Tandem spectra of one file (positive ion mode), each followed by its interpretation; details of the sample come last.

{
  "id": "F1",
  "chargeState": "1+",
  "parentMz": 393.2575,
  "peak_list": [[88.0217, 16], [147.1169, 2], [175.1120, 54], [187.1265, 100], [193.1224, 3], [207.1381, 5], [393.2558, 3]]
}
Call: Best ion formula, uncertain: C22H37N2O2S+. Another ion of the same compound would help confirm this. (p = 0.56). tR 9.3 min.
Peak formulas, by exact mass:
- 88.0217: C3H6NS+
- 175.1120: C12H15O+
- 187.1265: C9H19N2S+
- 207.1381: C13H19O2+
- 393.2558: C22H37N2O2S+ (precursor)

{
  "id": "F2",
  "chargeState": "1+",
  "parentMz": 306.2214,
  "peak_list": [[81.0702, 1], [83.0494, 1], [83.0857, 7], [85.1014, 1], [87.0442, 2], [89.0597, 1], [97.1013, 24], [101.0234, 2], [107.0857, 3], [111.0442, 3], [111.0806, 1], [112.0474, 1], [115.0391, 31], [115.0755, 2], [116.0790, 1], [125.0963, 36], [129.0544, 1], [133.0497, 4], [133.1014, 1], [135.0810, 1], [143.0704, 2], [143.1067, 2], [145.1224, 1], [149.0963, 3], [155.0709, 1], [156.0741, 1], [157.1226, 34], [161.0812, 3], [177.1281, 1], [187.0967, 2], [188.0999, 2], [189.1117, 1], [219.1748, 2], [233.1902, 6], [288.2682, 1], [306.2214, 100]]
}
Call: Small ions: 157.1226 C9H17O2+, 115.0755 C6H11O2+, 107.0857 C8H11+, 101.0234 C4H5O3+, 97.1013 C7H13+, 87.0442 C4H7O2+, 83.0857 C6H11+. No formula scored well. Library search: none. tR 9.3 min.

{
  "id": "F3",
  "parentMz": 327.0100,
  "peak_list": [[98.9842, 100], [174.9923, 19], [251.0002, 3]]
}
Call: Best ion formula, uncertain: C9H19Cl3O4P+. (p = 0.80). tR 9.3 min.
Chance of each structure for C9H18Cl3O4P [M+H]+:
- Tris(2-chloropropyl) phosphate, CC(Cl)COP(=O)(OCC(C)Cl)OCC(C)Cl: 0.39
- Tris(1-chloro-2-propyl)phosphate, CC(CCl)OP(=O)(OC(C)CCl)OC(C)CCl: 0.17
- bis(1-chloropropan-2-yl) 2-chloropropyl phosphate, CC(Cl)COP(=O)(OC(C)CCl)OC(C)CCl: 0.06
- 1-chloropropan-2-yl bis(2-chloropropyl) phosphate, CC(Cl)COP(=O)(OCC(C)Cl)OC(C)CCl: 0.04
- Tris(3-chloropropyl) phosphate, O=P(OCCCCl)(OCCCCl)OCCCCl: 0.04
- none of these: 0.30

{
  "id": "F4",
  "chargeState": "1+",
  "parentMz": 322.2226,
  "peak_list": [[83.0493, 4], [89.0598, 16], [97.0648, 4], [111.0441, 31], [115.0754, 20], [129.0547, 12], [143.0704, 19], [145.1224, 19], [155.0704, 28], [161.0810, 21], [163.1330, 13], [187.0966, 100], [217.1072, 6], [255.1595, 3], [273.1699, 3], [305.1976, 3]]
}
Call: The ion is C15H32NO6+. (p = 1.00). tR 9.3 min.
Peak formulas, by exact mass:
- 83.0493: C5H7O+
- 89.0598: C4H9O2+
- 111.0441: C6H7O2+
- 115.0754: C6H11O2+
- 129.0547: C6H9O3+
- 143.0704: C7H11O3+
- 145.1224: C8H17O2+
- 155.0704: C8H11O3+
- 161.0810: C7H13O4+
- 163.1330: C8H19O3+

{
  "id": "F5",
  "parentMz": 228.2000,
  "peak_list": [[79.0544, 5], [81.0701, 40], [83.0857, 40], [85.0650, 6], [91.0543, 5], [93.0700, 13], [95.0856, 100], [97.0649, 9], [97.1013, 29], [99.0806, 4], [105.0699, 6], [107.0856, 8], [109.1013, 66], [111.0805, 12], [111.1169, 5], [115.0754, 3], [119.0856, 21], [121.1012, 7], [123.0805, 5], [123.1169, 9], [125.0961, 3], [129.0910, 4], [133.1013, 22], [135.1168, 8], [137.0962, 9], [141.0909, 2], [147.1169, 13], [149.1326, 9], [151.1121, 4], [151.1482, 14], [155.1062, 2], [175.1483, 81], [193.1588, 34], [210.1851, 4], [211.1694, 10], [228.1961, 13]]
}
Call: No formula scored well. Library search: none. tR 9.4 min.

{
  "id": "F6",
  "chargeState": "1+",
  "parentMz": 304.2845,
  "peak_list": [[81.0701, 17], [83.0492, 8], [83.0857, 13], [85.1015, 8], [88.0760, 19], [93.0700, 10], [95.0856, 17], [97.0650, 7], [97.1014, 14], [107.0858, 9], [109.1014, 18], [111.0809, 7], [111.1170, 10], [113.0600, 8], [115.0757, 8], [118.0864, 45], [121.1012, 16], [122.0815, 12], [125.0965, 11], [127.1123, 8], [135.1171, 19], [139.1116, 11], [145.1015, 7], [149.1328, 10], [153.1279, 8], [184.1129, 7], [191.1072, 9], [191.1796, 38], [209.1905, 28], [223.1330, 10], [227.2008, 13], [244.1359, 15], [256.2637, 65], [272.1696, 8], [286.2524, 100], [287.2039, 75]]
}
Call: Small ions: 122.0815 C4H12NO3+, 118.0864 C5H12NO2+, 97.1014 C7H13+, 97.0650 C6H9O+, 95.0856 C7H11+, 93.0700 C7H9+, 88.0760 C4H10NO+, 85.1015 C6H13+, 83.0857 C6H11+, 83.0492 C5H7O+, 81.0701 C6H9+. No formula scored well. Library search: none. tR 9.4 min.

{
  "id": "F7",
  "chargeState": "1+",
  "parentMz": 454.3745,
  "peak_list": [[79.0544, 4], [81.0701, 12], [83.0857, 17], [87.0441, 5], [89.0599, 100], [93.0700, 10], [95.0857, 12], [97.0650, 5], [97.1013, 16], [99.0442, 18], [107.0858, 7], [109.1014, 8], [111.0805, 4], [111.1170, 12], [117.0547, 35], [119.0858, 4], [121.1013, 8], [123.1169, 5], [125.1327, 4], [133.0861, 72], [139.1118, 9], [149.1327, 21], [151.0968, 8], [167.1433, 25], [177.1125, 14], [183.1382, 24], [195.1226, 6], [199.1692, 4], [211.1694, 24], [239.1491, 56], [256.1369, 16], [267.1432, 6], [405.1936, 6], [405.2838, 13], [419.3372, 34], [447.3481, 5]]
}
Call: [M+NH4]+ of C23H48O7; a weak lead is CCCCCCCCCCCOCCOCCOCCOCCOCCOCCO or something close to it. (p = 0.52). tR 9.5 min.
Peak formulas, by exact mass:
- 81.0701: C6H9+
- 83.0857: C6H11+
- 87.0441: C4H7O2+
- 89.0599: C4H9O2+
- 93.0700: C7H9+
- 95.0857: C7H11+
- 97.0650: C6H9O+
- 97.1013: C7H13+
- 99.0442: C5H7O2+
- 107.0858: C8H11+
- 109.1014: C8H13+
- 111.1170: C8H15+
- 117.0547: C5H9O3+
- 121.1013: C9H13+
- 123.1169: C9H15+
- 125.1327: C9H17+
- 133.0861: C6H13O3+
- 139.1118: C9H15O+
- 149.1327: C11H17+
- 151.0968: C6H15O4+
- 167.1433: C11H19O+
- 177.1125: C8H17O4+
- 183.1382: C11H19O2+
- 195.1226: C8H19O5+
- 211.1694: C13H23O2+
- 239.1491: C10H23O6+
- 419.3372: C23H47O6+ loss of H2O + NH3

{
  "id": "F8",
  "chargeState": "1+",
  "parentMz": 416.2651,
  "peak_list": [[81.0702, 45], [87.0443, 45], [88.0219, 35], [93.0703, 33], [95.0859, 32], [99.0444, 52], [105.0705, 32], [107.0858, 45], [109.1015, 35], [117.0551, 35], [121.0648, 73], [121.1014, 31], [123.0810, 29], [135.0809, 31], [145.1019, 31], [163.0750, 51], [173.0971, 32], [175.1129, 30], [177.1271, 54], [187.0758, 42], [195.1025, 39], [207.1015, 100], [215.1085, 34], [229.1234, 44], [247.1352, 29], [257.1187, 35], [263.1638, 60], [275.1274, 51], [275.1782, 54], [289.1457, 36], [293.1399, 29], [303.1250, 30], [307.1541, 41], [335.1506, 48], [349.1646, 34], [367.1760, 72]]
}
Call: Best ion formula, uncertain: C21H38NO7+. (p = 0.57). tR 9.5 min.
Peak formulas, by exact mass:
- 81.0702: C6H9+
- 87.0443: C4H7O2+
- 93.0703: C7H9+
- 95.0859: C7H11+
- 99.0444: C5H7O2+
- 105.0705: C8H9+
- 107.0858: C8H11+
- 109.1015: C8H13+
- 117.0551: C5H9O3+
- 121.0648: C8H9O+
- 121.1014: C9H13+
- 123.0810: C8H11O+
- 135.0809: C9H11O+
- 145.1019: C11H13+
- 163.0750: C10H11O2+
- 173.0971: C12H13O+
- 175.1129: C12H15O+
- 177.1271: C12H17O+
- 187.0758: C12H11O2+
- 195.1025: C11H15O3+
- 207.1015: C12H15O3+

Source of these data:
Source given for the study: environmental samples
Mass spectrometer: Q Exactive
Sample metadata: extract: solid-phase extraction (PPL); material: reef seawater dissolved organic matter (PPL extract); setting: coral reef, Moorea
Project: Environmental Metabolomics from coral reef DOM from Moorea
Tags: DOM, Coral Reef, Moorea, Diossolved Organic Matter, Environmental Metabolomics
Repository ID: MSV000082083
